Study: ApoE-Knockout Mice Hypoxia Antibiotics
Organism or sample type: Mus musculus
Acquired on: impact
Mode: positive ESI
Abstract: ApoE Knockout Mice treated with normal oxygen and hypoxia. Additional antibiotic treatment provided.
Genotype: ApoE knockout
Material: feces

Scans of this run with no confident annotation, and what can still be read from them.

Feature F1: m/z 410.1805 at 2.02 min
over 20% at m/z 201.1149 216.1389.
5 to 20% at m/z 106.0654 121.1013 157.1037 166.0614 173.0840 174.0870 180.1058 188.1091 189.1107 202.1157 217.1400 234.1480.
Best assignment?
Tentative composition C20H28NO8+. This scan alone may not settle the call. Confidence 0.71.

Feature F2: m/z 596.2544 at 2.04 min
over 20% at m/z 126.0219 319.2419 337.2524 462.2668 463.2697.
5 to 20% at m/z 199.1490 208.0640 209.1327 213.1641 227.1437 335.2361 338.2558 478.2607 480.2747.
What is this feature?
Fragments: 337.2524 C24H33O+, 126.0219 C2H8NO3S+. Tentatively 3-Sulfocholyltaurine, CC(CCC(=O)NCCS(=O)(=O)O)C1CCC2C3C(O)CC4CC(OS(=O)(=O)O)CCC4(C)C3CC(O)C12C or a related isomer (C26H45NO10S2, [M+H]+). Likely class: Steroids and steroid derivatives. Confidence 0.53.
Possible structures for C26H45NO10S2 [M+H]+ (probability): 0.40 3-Sulfocholyltaurine, CC(CCC(=O)NCCS(=O)(=O)O)C1CCC2C3C(O)CC4CC(OS(=O)(=O)O)CCC4(C)C3CC(O)C12C; 0.13 CC(CCC(=O)NCCS(=O)(=O)O)C1CCC2C3C(OS(=O)(=O)O)CC4CC(O)CCC4(C)C3CC(O)C12C; 0.06 CC(CCC(=O)NCCS(=O)(=O)O)C1CCC2C3C(OS(=O)(=O)O)C(O)C4CC(O)CCC4(C)C3CCC12C; 0.41 other

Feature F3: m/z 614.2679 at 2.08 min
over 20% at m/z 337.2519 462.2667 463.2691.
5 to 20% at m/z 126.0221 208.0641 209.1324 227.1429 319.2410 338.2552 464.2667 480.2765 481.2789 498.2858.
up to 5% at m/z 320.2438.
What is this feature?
Tentative composition C26H48NO11S2+. This ion alone may not settle the call. Confidence 0.66.

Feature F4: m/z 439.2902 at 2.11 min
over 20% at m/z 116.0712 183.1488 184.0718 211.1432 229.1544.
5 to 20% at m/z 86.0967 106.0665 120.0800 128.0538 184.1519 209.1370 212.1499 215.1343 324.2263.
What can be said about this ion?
Tentative composition C22H39N4O5+. Confidence 0.51.

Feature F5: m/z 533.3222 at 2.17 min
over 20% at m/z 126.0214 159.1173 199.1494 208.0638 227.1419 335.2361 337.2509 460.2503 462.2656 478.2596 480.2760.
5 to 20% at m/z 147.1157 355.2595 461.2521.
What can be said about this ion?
Tentatively taurohyocholic acid, CC(CCC(=O)NCCS(=O)(=O)O)C1CCC2C3C(O)C(O)C4CC(O)CCC4(C)C3CCC12C or a related isomer (C26H45NO7S, [M+NH4]+). This scan alone may not settle the call. Confidence 0.67.
Possible structures for C26H45NO7S [M+NH4]+ (probability): 0.25 taurohyocholic acid, CC(CCC(=O)NCCS(=O)(=O)O)C1CCC2C3C(O)C(O)C4CC(O)CCC4(C)C3CCC12C; 0.09 CC(CCC(=O)NCCS(=O)(=O)O)C1CCC2C3(O)CCC4CC(O)CCC4(C)C3CC(O)C12C; 0.05 CC(CCC(=O)NCCS(=O)(=O)O)C1CCC2(O)C3C(O)CC4CC(O)CCC4(C)C3CCC12C; 0.04 CC(CCC(=O)NCCS(=O)(=O)O)C1CCC2C3C(O)CC4CC(O)CCC4(C)C3(O)CCC12C; 0.57 other

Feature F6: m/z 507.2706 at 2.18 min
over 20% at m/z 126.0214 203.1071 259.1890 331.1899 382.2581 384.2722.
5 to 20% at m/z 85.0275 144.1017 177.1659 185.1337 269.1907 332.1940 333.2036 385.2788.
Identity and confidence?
Tentative composition C23H43N2O8S+. This scan alone may not settle the call. Confidence 0.69.

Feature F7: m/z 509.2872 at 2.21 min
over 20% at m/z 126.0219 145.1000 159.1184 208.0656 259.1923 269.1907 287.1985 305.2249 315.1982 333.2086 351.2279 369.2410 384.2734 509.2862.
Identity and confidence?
C23H45N2O8S+; most likely C23H44N2O8S as [M+H]+. No structure assigned. This scan alone may not settle the call. Confidence 0.89.
Possible structures for C23H44N2O8S [M+H]+ (probability): 0.18 C[N+](C)(C)CC(CC(=O)[O-])OC(=O)CCCCCCCCCCCCC(=O)NCCS(=O)(=O)O (in silico); 0.82 other

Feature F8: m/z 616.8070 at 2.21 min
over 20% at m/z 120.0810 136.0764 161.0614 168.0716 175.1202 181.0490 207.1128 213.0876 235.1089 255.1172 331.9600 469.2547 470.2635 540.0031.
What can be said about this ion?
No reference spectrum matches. No formula scored well. Small ions: 136.0764 C8H10NO+, 120.0810 C8H10N+.

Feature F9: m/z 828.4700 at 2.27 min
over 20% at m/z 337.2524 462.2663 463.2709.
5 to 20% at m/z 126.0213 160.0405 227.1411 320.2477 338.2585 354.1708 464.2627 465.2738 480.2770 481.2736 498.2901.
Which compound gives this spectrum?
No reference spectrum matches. No formula scored well.

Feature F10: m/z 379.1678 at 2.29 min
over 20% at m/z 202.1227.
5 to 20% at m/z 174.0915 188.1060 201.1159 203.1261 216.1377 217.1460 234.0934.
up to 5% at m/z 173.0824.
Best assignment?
C19H27N2O4S+; most likely C19H26N2O4S as [M+H]+. No structure assigned. This scan alone may not settle the call. Confidence 0.73.

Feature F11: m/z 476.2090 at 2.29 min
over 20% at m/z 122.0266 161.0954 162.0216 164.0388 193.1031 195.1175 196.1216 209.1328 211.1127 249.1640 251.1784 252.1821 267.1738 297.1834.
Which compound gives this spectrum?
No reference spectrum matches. No formula scored well.

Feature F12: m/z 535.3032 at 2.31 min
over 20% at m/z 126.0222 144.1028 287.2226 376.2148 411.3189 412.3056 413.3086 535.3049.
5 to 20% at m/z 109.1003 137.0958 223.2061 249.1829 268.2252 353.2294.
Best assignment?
C25H47N2O8S+; most likely C25H46N2O8S as [M+H]+. No structure assigned. This scan alone may not settle the call. Confidence 0.75.
Possible structures for C25H46N2O8S [M+H]+ (probability): 0.16 C[N+](C)(C)CC(CC(=O)[O-])OC(=O)CCCCCCCC=CCCCCCC(=O)NCCS(=O)(=O)O (in silico); 0.84 other

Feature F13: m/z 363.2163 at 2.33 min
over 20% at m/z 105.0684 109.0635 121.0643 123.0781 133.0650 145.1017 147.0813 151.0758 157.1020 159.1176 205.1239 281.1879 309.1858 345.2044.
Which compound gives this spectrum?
Tentatively 18-hydroxycorticosterone, CC12CCC(=O)C=C1CCC1C2C(O)CC2(CO)C(C(=O)CO)CCC12 or a related isomer (C21H30O5, [M+H]+). Confidence 0.51.
Possible structures for C21H30O5 [M+H]+ (probability): 0.33 18-hydroxycorticosterone, CC12CCC(=O)C=C1CCC1C2C(O)CC2(CO)C(C(=O)CO)CCC12; 0.16 CC12CCC(=O)C=C1CCC1C2C(=O)CC2(C)C1CCC2(O)C(O)CO; 0.11 CC12CCC(=O)C=C1CCC1C2C(O)CC2(C)C(C(O)C(=O)O)CCC12; 0.05 CC12CCC(=O)C=C1CCC1C2C(O)(O)CC2(C)C(C(=O)CO)CCC12; 0.05 6-Hydroxycorticosterone, CC12CCC(=O)C=C1C(O)CC1C2C(O)CC2(C)C(C(=O)CO)CCC12; 0.30 other

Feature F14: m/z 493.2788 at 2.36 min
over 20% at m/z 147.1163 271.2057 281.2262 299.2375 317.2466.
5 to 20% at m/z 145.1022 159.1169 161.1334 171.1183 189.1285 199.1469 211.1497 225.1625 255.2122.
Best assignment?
Tentative composition C27H41O8+. Confidence 0.73.
Possible structures (probability): 0.09 CC(=O)C1CCC2C3CC=C4CC(OC5OC(C(=O)O)C(O)C(O)C5O)CCC4(C)C3CCC12C as [M+H]+ (in silico); 0.03 17alpha-hydroxypregnanolone glucuronide, CC(=O)C1(O)CCC2C3CCC4CC(OC5OC(C(=O)O)C(O)C(O)C5O)CCC4(C)C3CCC21C as [M+H-H2O]+; 0.88 other

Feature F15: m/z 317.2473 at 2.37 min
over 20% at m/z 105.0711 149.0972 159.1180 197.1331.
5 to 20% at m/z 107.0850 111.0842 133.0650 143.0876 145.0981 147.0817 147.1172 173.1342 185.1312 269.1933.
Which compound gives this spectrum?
The ion is C21H33O2+. This scan alone may not settle the call.

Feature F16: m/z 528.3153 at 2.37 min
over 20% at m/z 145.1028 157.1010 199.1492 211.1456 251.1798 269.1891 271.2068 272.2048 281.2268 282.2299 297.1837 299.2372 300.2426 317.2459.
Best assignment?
Tentative composition C27H46NO9+. This scan alone may not settle the call. Confidence 0.78.

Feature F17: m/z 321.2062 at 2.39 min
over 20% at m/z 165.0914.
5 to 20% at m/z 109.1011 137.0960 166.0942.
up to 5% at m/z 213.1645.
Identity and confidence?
[M+H]+ of C19H28O4; best candidate, uncertain: 5'-Carboxy-alpha-chromanol, Cc1c(C)c2c(c(C)c1O)CCC(C)(CCCC(C)C(=O)O)O2. Confidence 0.59.
Possible structures for C19H28O4 [M+H]+ (probability): 0.59 5'-Carboxy-alpha-chromanol, Cc1c(C)c2c(c(C)c1O)CCC(C)(CCCC(C)C(=O)O)O2; 0.05 Cc1c(C)c2c(c(C)c1O)CCC(C)(CCC(=O)OC(C)C)O2; 0.36 other

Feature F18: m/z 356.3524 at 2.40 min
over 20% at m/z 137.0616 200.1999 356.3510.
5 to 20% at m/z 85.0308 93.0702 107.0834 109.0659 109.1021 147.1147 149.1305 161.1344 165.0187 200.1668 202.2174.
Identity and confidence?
Main product ions: 202.2174 C12H28NO+, 200.1999 C12H26NO+, 109.1021 C8H13+, 93.0702 C7H9+. Tentative composition C22H46NO2+.

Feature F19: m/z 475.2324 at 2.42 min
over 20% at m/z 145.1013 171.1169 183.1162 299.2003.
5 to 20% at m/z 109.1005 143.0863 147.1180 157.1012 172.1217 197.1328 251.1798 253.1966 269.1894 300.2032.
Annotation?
Main product ions: 299.2003 C20H27O2+, 253.1966 C19H25+, 183.1162 C14H15+, 171.1169 C13H15+, 145.1013 C11H13+, 109.1005 C8H13+. C26H35O8+; most likely C26H34O8 as [M+H]+. No structure assigned. Confidence 0.90.

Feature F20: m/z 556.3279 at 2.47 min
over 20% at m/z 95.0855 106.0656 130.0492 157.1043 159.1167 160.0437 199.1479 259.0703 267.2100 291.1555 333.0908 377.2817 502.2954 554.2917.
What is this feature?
Tentative composition C29H50NO7S+. This scan alone may not settle the call. Confidence 0.89.

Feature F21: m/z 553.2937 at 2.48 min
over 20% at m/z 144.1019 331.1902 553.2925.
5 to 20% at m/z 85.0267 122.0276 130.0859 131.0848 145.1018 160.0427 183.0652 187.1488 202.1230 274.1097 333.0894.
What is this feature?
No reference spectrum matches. No formula scored well. Small ions: 145.1018 C11H13+.

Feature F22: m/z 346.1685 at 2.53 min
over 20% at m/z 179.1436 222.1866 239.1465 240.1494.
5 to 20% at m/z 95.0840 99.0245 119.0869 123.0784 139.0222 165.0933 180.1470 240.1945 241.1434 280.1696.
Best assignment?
C16H28NO5S+; most likely C16H27NO5S as [M+H]+. No structure assigned. This scan alone may not settle the call. Confidence 0.71.

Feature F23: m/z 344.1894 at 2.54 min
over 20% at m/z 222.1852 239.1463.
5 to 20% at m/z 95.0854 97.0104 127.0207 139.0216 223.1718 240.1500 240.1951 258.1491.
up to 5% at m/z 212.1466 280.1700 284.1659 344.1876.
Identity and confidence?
Main product ions: 240.1951 C14H26NO2+, 239.1463 C14H23OS+, 222.1852 C14H24NO+, 139.0216 C7H7OS+, 97.0104 C5H5S+, 95.0854 C7H11+. Tentative composition C17H30NO4S+. Confidence 0.57.

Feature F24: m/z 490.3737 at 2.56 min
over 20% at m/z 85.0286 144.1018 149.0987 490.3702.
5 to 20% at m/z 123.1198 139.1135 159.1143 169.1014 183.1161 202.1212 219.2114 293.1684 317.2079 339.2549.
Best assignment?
A weak lead: CAR 19:0;O3, C26H51NO7, [M+H]+. This scan alone may not settle the call. Confidence 0.61.

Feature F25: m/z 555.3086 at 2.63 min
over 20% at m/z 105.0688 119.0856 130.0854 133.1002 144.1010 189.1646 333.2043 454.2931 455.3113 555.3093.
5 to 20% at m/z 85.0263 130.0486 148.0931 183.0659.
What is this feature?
Tentative composition C28H47N2O7S+. This scan alone may not settle the call. Confidence 0.77.

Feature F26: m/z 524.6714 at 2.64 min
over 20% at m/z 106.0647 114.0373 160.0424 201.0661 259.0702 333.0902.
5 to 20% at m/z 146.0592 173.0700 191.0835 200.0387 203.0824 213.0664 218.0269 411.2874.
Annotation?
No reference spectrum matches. No formula scored well. Small ions: 106.0647 C7H8N+.

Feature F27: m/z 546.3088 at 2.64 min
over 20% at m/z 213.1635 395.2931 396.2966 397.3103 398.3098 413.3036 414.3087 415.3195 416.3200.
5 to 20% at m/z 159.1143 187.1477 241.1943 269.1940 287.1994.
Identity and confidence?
Tentative composition C27H48NO8S+. Confidence 0.82.

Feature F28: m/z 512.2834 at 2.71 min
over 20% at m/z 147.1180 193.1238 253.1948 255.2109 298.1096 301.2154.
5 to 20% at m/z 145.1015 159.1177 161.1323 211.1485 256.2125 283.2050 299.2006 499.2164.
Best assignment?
Main product ions: 301.2154 C20H29O2+, 299.2006 C20H27O2+, 255.2109 C19H27+, 253.1948 C19H25+. Tentative composition C26H42NO9+. Confidence 0.65.

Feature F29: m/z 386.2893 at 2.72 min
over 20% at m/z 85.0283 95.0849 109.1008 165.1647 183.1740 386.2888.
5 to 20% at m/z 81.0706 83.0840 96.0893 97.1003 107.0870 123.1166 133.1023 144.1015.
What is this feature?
Fragments: 183.1740 C12H23O+, 165.1647 C12H21+, 144.1015 C7H14NO2+, 109.1008 C8H13+, 95.0849 C7H11+, 85.0283 C4H5O2+. C21H40NO5+; most likely C21H39NO5 as [M+H]+. No structure assigned. Confidence 0.81.
